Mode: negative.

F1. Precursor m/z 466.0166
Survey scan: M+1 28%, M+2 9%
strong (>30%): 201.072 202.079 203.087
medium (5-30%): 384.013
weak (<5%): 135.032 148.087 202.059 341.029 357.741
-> Reads as copper adduct ion (CuC14H20O12Na-). Estimated probability 0.64. RT 121 s. CE 40.

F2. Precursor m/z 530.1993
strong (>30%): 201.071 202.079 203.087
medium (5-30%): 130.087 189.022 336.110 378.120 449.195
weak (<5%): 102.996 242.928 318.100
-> Tentative formulas, best first: C23H36N3O7S2- 0.19. RT 136 s. CE 40.

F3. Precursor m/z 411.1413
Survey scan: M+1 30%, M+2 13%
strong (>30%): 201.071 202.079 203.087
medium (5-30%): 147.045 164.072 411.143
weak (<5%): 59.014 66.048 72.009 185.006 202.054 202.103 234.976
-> Tentative formulas, best first: C19H27N2O4S2- 0.85; C18H23N2O9- 0.15. If right, neutral C19H28N2O4S2, [M-H]-. If C19H27N2O4S2-: assigned ions: 164.072 C9H10NO2-, 147.045 C9H7O2-, 59.014 C2H3O2-. RT 128 s. CE 40.

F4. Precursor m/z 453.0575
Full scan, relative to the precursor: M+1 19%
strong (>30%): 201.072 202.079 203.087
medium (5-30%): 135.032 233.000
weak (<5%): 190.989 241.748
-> Reads as copper adduct ion (CuC15H22N2O10-). Estimated probability 0.65. RT 120 s. CE 40.

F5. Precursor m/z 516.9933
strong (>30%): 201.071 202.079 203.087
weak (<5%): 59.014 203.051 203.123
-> Reads as copper adduct ion (CuC15H19N2O12Cl-). Estimated probability 0.52. RT 129 s. CE 40.

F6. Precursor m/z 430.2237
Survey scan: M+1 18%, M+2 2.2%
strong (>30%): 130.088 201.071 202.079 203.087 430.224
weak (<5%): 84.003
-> By mass alone: 130.088 C6H12NO2-. Tentative formulas, best first: C24H32NO6- 0.72. If right, neutral C24H33NO6, [M-H]-. RT 136 s. CE 40.

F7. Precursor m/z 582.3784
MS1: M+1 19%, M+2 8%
strong (>30%): 201.072 202.079 203.087
medium (5-30%): 283.265 [C18H35O2-]
weak (<5%): 87.966 87.973 202.054 203.032 413.279 428.056 439.260 467.486 508.353
-> C28H57NO9P-; most likely C26H54NO7P as [M+CH3COO]-. No structure assigned. Estimated probability 0.90. RT 131 s. CE 40.

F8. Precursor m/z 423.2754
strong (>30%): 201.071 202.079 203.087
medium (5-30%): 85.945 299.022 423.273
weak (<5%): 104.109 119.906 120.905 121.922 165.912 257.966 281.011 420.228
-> Tentative formulas, best first: C24H39O6- 0.63. If right, neutral C24H40O6, [M-H]-. The spectrum may be mixed. RT 130 s. CE 40.

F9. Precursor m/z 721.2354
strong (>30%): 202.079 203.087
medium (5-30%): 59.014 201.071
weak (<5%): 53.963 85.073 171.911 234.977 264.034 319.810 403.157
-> By mass alone: 59.014 C2H3O2-. RT 134 s. CE 40.

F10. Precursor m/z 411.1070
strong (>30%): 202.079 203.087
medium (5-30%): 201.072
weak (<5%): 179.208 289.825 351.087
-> Tentative formulas, best first: C22H19O8- 0.24. RT 135 s. CE 40.

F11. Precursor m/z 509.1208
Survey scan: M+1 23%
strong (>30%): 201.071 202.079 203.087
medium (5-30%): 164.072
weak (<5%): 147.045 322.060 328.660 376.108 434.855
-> Tentative formulas, best first: C26H25N2O5S2- 0.12. RT 129 s. CE 40.

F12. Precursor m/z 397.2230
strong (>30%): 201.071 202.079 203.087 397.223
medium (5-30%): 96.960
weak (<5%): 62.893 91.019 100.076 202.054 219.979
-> Tentative formulas, best first: C21H33O7- 0.87. RT 130 s. CE 40.

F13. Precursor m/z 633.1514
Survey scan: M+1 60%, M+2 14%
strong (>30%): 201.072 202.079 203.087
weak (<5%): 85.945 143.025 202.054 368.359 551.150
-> Tentative formulas, best first: C35H25N2O10- 0.17. RT 128 s. CE 40.

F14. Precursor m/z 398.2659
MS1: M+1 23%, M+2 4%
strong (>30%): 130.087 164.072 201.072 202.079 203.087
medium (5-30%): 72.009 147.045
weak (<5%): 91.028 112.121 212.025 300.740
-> By mass alone: 130.087 C6H12NO2-, 72.009 C2H2NO2-. RT 134 s. CE 40.

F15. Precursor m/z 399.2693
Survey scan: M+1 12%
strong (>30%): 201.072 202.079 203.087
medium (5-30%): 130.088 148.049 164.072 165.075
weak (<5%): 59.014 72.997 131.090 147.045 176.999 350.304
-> Tentative formulas, best first: C29H35O- 0.86. If right, neutral C29H36O, [M-H]-. RT 135 s. CE 40.

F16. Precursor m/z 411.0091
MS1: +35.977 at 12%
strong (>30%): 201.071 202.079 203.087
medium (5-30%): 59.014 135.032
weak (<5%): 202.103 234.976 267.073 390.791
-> By mass alone: 59.014 C2H3O2-. Tentative formulas, best first: C18H20BrO2S2- 0.21. RT 120 s. CE 40.

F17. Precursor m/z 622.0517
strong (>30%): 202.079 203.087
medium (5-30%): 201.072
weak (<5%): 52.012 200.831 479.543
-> Tentative formulas, best first: C21H20NO21- 0.09. RT 129 s. CE 40.

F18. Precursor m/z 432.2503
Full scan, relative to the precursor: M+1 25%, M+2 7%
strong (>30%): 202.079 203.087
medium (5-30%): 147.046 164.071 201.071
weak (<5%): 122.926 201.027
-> Tentative formulas, best first: C23H34N3O5- 0.83. If right, neutral C23H35N3O5, [M-H]-. If C23H34N3O5-: peaks explained: 164.071 C9H10NO2-, 147.046 C9H7O2-. RT 134 s. CE 40.

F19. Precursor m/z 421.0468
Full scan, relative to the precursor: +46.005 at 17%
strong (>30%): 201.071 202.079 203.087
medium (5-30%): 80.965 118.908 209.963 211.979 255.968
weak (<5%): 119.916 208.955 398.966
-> Reads as copper adduct ion (CuC12H24NO9S-). Estimated probability 0.57. RT 128 s. CE 40.

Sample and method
Instrument: Thermo Orbitrap Exploris 120
This injection: run type: pooled QC; material: Colon; chromatography: HILIC; Premier ZHILIC column (2.1 × 100 mm, 1.7 μm)
Title: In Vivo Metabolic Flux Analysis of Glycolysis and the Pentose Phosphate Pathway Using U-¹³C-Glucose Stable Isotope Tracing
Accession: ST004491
